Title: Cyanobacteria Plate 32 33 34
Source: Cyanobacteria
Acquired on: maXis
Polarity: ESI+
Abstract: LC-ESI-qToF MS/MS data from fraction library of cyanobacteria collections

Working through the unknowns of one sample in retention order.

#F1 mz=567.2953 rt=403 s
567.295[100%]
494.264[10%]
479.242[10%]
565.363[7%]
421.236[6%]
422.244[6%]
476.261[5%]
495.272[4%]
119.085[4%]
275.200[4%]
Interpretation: Ion C34H39N4O4+, likely [M+H]+ of C34H38N4O4; structure open. Likely class: Tetrapyrroles and derivatives. This scan alone may not settle the call.
Fragment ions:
  119.085 = C9H11+
  275.200 = C18H27O2+
  422.244 = C25H32N3O3+
  476.261 = C33H34NO2+ (loss of CH5N3O2)
  479.242 = C30H31N4O2+ (loss of C4H8O2)
  567.295 = precursor

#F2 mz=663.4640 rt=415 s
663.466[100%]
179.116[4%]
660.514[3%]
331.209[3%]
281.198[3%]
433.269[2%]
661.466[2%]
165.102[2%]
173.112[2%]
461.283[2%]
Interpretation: Composition C33H68NaO11+; not identified further. This ion alone may not settle the call.

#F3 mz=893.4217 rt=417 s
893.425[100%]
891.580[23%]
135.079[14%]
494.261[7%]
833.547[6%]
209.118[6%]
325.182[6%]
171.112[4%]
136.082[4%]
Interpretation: Ion formula probably C54H62NaO10+. This ion alone may not settle the call.

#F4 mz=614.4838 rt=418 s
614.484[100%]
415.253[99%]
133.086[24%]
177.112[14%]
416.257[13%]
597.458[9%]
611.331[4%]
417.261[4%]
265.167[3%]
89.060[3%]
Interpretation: Ion C31H68NO10+, likely [M+NH4]+ of C31H64O10; structure open.
Ranked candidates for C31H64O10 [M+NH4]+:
  CCCCCCCCCCCCCOCCOCCOCCOCCOCCOCCOCCOCCOCCO (0.05)
  CCCCCCCC(CCCCC)OCCOCCOCCOCCOCCOCCOCCOCCOCCO (0.05)
  CCCCCCCCCCCC(C)OCCOCCOCCOCCOCCOCCOCCOCCOCCO (in silico) (0.03)
  other (0.87)
Fragment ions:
  133.086 = C6H13O3+
  177.112 = C8H17O4+
  415.253 = C18H39O10+
  597.458 = C31H65O10+ (loss of NH3)
  614.484 = precursor

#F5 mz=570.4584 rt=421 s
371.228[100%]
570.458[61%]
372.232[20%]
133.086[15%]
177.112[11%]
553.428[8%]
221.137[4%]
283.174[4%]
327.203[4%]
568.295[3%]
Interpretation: Ion formula probably C29H64NO9+.
Ranked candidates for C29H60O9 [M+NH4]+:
  CCCCCCCCCCCC(C)OCCOCCOCCOCCOCCOCCOCCOCCO (0.26)
  CCCCCCCCCCC(CC)OCCOCCOCCOCCOCCOCCOCCOCCO (in silico) (0.03)
  other (0.71)
Fragment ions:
  133.086 = C6H13O3+
  177.112 = C8H17O4+
  371.228 = C16H35O9+
  553.428 = C29H61O9+ (loss of NH3)
  570.458 = precursor

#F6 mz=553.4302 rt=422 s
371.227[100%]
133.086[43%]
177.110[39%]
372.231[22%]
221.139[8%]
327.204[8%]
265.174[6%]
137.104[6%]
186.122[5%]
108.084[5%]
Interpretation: Ion formula probably C29H61O9+. This ion alone may not settle the call.
Fragment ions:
  133.086 = C6H13O3+
  221.139 = C10H21O5+
  371.227 = C16H35O9+

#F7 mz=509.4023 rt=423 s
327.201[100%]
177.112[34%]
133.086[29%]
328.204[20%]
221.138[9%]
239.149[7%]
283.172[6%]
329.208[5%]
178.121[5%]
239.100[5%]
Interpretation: Ion C27H57O8+, likely [M+H]+ of C27H56O8; structure open.
Ranked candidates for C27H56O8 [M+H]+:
  CCCCC(CCCC)(CCCC)OCCOCCOCCOCCOCCOCCOCCO (0.10)
  CCCCCCCCCCCC(C)OCCOCCOCCOCCOCCOCCOCCO (in silico) (0.08)
  CCCCCCCC(CCCCC)OCCOCCOCCOCCOCCOCCOCCO (0.06)
  other (0.76)
Fragment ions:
  239.149 = C10H23O6+
  327.201 = C14H31O8+

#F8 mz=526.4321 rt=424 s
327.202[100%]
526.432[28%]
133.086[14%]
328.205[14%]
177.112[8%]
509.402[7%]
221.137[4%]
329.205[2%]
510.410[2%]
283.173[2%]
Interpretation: Ion C27H60NO8+, likely [M+NH4]+ of C27H56O8; structure open.
Ranked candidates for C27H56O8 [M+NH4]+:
  CCCCCCCCCCCC(C)OCCOCCOCCOCCOCCOCCOCCO (in silico) (0.07)
  CCCCC(CCCC)(CCCC)OCCOCCOCCOCCOCCOCCOCCO (0.03)
  CCCCCCC(CCCCCC)OCCOCCOCCOCCOCCOCCOCCO (in silico) (0.03)
  CCCCCCCCCCC(CC)OCCOCCOCCOCCOCCOCCOCCO (in silico) (0.03)
  other (0.84)
Fragment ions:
  327.202 = C14H31O8+
  509.402 = C27H57O8+ (loss of NH3)
  526.432 = precursor

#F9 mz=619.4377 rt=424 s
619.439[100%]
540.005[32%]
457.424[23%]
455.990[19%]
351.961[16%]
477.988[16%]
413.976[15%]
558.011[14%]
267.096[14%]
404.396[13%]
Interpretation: Ion formula probably C31H64NaO10+. This ion alone may not settle the call. Much of the strong signal is not assigned to this ion.

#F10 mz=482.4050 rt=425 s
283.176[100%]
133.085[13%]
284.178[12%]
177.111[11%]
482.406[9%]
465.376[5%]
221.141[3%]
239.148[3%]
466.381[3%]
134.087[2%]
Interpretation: Ion C25H56NO7+, likely [M+NH4]+ of C25H52O7; structure open.
Ranked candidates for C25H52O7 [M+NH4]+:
  CCCCCCCCCCCCCOCCOCCOCCOCCOCCOCCO (0.24)
  CCCCCCCCCCCC(C)OCCOCCOCCOCCOCCOCCO (in silico) (0.08)
  other (0.68)
Fragment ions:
  283.176 = C12H27O7+
  465.376 = C25H53O7+ (loss of NH3)
  482.406 = precursor

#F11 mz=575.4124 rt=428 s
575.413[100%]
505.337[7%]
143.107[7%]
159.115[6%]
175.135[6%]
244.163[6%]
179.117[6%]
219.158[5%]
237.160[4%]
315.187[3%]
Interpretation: Ion formula probably C29H60NaO9+. This ion alone may not settle the call.

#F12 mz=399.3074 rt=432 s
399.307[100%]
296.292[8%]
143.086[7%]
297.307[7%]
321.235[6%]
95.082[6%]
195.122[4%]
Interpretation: Ion formula probably C21H44NaO5+. This ion alone may not settle the call.

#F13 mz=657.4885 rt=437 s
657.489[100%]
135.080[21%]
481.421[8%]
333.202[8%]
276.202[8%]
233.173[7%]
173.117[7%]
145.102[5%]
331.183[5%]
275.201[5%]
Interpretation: Ion C35H70NaO9+, likely [M+Na]+ of C35H70O9; structure open. This ion alone may not settle the call.
Fragment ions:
  135.080 = C9H11O+
  145.102 = C11H13+
  275.201 = C18H27O2+
  481.421 = C28H58NaO4+
  657.489 = precursor

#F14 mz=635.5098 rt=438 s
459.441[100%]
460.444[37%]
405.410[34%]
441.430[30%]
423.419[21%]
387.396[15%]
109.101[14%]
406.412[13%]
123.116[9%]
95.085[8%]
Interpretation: Ion C35H71O9+, likely [M+H]+ of C35H70O9; structure open.
Fragment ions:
  95.085 = C7H11+
  109.101 = C8H13+
  123.116 = C9H15+
  423.419 = C28H55O2+
  441.430 = C28H57O3+
  459.441 = C28H59O4+

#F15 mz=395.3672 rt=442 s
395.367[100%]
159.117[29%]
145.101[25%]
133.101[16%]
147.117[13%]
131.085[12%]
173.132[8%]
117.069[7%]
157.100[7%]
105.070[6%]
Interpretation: Ion formula probably C29H47+.
Ranked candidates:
  Ikshusterol, CCC(CCC(C)C1CCC2C3C(O)C=C4CC(O)CCC4(C)C3CCC12C)C(C)C as [M+H-2H2O]+ (0.19)
  Stigmast-4-ene-3,6-diol, CCC(CCC(C)C1CCC2C3CC(O)C4=CC(O)CCC4(C)C3CCC12C)C(C)C as [M+H-2H2O]+ (0.04)
  CCC(CCC(C)C1CCC2C3C=CC4=CC=CCC4(C)C3CCC12C)C(C)C as [M+H]+ (0.04)
  other (0.73)
Fragment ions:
  105.070 = C8H9+
  117.069 = C9H9+
  131.085 = C10H11+
  133.101 = C10H13+
  145.101 = C11H13+
  147.117 = C11H15+
  157.100 = C12H13+
  159.117 = C12H15+
  395.367 = precursor

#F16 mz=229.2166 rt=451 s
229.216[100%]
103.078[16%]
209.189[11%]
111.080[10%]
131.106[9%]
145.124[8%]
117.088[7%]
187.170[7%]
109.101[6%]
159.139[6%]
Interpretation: Ion C14H29O2+, likely [M+H]+ of C14H28O2; structure open.

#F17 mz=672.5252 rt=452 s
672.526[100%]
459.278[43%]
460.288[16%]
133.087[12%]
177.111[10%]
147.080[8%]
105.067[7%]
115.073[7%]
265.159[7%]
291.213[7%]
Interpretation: Ion formula probably C34H74NO11+.

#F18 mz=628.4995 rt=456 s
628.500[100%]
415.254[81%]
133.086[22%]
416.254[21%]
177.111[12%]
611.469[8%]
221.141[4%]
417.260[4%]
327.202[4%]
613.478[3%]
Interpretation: Ion C32H70NO10+, likely [M+NH4]+ of C32H66O10; structure open.
Ranked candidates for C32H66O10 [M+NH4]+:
  CCCCCCCCCCCCCCOCCOCCOCCOCCOCCOCCOCCOCCOCCO (0.39)
  CCCCCCCCCCCCC(C)OCCOCCOCCOCCOCCOCCOCCOCCOCCO (in silico) (0.04)
  other (0.57)
Fragment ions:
  133.086 = C6H13O3+
  177.111 = C8H17O4+
  327.202 = C14H31O8+
  415.254 = C18H39O10+
  611.469 = C32H67O10+ (loss of NH3)
  628.500 = precursor

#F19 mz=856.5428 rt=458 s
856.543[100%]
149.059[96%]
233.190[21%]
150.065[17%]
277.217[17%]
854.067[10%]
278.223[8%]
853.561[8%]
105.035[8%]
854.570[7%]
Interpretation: Ion formula probably C45H78NO14+. This ion alone may not settle the call.
Fragment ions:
  149.059 = C9H9O2+
  233.190 = C16H25O+
  277.217 = C18H29O2+
  856.543 = precursor

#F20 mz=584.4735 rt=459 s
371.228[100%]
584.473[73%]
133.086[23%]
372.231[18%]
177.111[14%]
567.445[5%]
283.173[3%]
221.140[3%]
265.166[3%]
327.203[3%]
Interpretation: Ion C30H66NO9+, likely [M+NH4]+ of C30H62O9; structure open. This scan alone may not settle the call.
Ranked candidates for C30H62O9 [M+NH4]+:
  CCCCCCCCCCCCCCOCCOCCOCCOCCOCCOCCOCCOCCO (0.31)
  CCCCCCCCCCCCC(C)OCCOCCOCCOCCOCCOCCOCCOCCO (in silico) (0.03)
  other (0.66)
Fragment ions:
  133.086 = C6H13O3+
  177.111 = C8H17O4+
  371.228 = C16H35O9+
  567.445 = C30H63O9+ (loss of NH3)
  584.473 = precursor

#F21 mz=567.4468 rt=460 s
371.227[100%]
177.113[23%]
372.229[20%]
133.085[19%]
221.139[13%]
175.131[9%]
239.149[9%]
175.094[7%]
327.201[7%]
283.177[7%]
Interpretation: Ion formula probably C30H63O9+.
Ranked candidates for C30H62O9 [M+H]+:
  CCCCCCCCCCCCCCOCCOCCOCCOCCOCCOCCOCCOCCO (0.40)
  other (0.60)
Fragment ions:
  133.085 = C6H13O3+
  177.113 = C8H17O4+
  221.139 = C10H21O5+
  239.149 = C10H23O6+
  327.201 = C14H31O8+
  371.227 = C16H35O9+

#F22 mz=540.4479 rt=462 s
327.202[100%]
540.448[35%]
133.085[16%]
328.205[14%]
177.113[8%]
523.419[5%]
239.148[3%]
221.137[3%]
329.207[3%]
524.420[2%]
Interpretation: Ion C28H62NO8+, likely [M+NH4]+ of C28H58O8; structure open. This scan alone may not settle the call.
Ranked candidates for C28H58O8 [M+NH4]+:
  CCCCCCCCCCCCCCOCCOCCOCCOCCOCCOCCOCCO (0.19)
  CCCCCCCCCCCCC(C)OCCOCCOCCOCCOCCOCCOCCO (in silico) (0.04)
  other (0.77)
Fragment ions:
  327.202 = C14H31O8+
  523.419 = C28H59O8+ (loss of NH3)
  540.448 = precursor

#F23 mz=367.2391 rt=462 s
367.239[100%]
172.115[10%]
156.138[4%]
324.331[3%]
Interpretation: Ion formula probably C23H31N2O2+.

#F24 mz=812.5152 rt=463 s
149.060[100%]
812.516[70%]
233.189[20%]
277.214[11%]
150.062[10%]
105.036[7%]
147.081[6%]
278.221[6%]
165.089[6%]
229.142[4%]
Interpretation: [M+NH4]+ of C43H70O13; best candidate, uncertain: CCCCCCCCc1ccc(OCCOCCOCCOCCOCCOCCOCCOCCOCCOCCOCCOC(=O)c2ccccc2)cc1.
Ranked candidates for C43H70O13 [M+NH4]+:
  CCCCCCCCc1ccc(OCCOCCOCCOCCOCCOCCOCCOCCOCCOCCOCCOC(=O)c2ccccc2)cc1 (0.60)
  CC(C)(C)CC(C)(C)c1ccc(OCCOCCOCCOCCOCCOCCOCCOCCOCCOCCOCCOC(=O)c2ccccc2)cc1 (in silico) (0.03)
  other (0.37)
Fragment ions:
  147.081 = C10H11O+
  149.060 = C9H9O2+
  229.142 = C12H21O4+
  233.189 = C16H25O+
  277.214 = C18H29O2+
  812.516 = precursor

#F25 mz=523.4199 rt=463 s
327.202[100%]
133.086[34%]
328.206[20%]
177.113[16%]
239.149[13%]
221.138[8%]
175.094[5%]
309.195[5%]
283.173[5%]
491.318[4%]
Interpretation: Ion C28H59O8+, likely [M+H]+ of C28H58O8; structure open.
Fragment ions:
  239.149 = C10H23O6+
  283.173 = C12H27O7+
  327.202 = C14H31O8+

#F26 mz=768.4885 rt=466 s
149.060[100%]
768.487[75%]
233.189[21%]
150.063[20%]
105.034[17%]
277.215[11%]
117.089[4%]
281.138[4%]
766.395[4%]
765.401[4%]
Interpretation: Ion C41H70NO12+, likely [M+NH4]+ of C41H66O12; structure open. Likely class: Benzene and substituted derivatives.
Ranked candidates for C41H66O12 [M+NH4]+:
  CCCCCCCCc1ccc(OCCOCCOCCOCCOCCOCCOCCOCCOCCOCCOC(=O)c2ccccc2)cc1 (0.46)
  CC(C)(C)CC(C)(C)c1ccc(OCCOCCOCCOCCOCCOCCOCCOCCOCCOCCOC(=O)c2ccccc2)cc1 (in silico) (0.07)
  other (0.47)
Fragment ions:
  105.034 = C7H5O+
  149.060 = C9H9O2+
  233.189 = C16H25O+
  277.215 = C18H29O2+
  768.487 = precursor

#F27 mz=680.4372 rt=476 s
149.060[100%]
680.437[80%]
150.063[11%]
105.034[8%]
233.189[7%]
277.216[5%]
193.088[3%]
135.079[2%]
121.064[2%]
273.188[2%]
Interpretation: [M+NH4]+ of C37H58O10; best candidate, uncertain: CCCCCCCCc1ccc(OCCOCCOCCOCCOCCOCCOCCOCCOC(=O)c2ccccc2)cc1.
Ranked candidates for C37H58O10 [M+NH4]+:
  CCCCCCCCc1ccc(OCCOCCOCCOCCOCCOCCOCCOCCOC(=O)c2ccccc2)cc1 (0.66)
  other (0.34)
Fragment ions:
  105.034 = C7H5O+
  149.060 = C9H9O2+
  233.189 = C16H25O+
  277.216 = C18H29O2+
  680.437 = precursor

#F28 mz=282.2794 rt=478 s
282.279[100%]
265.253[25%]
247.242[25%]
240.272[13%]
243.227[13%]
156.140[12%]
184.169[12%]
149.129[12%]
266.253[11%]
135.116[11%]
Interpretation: Likely the lipid FA 18:1 amide (C18H35NO, [M+H]+).

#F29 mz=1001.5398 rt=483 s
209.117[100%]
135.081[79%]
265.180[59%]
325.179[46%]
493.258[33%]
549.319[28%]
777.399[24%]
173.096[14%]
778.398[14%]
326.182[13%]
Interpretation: Ion formula probably C61H77O12+.
Fragment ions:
  135.081 = C9H11O+
  173.096 = C12H13O+
  209.117 = C12H17O3+
  265.180 = C16H25O3+
  325.179 = C21H25O3+
  493.258 = C30H37O6+
  777.399 = C48H57O9+

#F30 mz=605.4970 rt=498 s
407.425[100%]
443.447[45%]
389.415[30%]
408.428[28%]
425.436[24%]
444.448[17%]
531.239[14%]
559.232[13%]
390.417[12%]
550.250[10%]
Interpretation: Ion C34H69O8+, likely [M+H]+ of C34H68O8; structure open.
Ranked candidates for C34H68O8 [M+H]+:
  CC(O)CCCCCCCCCCCCCCCCCCCCCCCC(O)CCOC1OC(CO)C(O)C(O)C1O (0.26)
  other (0.74)
Fragment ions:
  407.425 = C28H55O+
  425.436 = C28H57O2+
  443.447 = C28H59O3+

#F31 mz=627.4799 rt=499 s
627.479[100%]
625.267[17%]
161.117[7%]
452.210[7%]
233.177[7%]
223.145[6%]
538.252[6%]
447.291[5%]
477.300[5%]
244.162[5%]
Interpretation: Ion formula probably C34H68NaO8+. This ion alone may not settle the call.

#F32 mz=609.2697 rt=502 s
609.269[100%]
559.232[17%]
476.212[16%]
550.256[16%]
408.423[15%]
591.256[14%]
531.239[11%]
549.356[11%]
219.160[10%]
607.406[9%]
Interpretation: Ion formula probably C35H37N4O6+. Likely class: Tetrapyrroles and derivatives.
Fragment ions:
  476.212 = C34H26N3+
  531.239 = C33H31N4O3+ (loss of C2H6O3)
  559.232 = C34H31N4O4+ (loss of CH6O2)
  591.256 = C35H35N4O5+ (loss of H2O)
  609.269 = precursor

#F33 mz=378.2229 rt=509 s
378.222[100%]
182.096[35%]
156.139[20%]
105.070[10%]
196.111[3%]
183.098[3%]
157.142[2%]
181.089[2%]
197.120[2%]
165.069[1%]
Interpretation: [M+H]+ of C28H27N; best candidate, uncertain: 4-(1-phenylethyl)-N-[4-(1-phenylethyl)phenyl]aniline, CC(c1ccccc1)c1ccc(Nc2ccc(C(C)c3ccccc3)cc2)cc1.
Ranked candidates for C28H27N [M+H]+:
  4-(1-phenylethyl)-N-[4-(1-phenylethyl)phenyl]aniline, CC(c1ccccc1)c1ccc(Nc2ccc(C(C)c3ccccc3)cc2)cc1 (0.67)
  other (0.33)
Fragment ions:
  105.070 = C8H9+
  182.096 = C13H12N+
  196.111 = C14H14N+
  378.222 = precursor

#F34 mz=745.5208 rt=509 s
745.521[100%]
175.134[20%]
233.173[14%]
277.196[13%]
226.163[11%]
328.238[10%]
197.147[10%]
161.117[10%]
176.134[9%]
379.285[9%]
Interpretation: No confident match or formula.
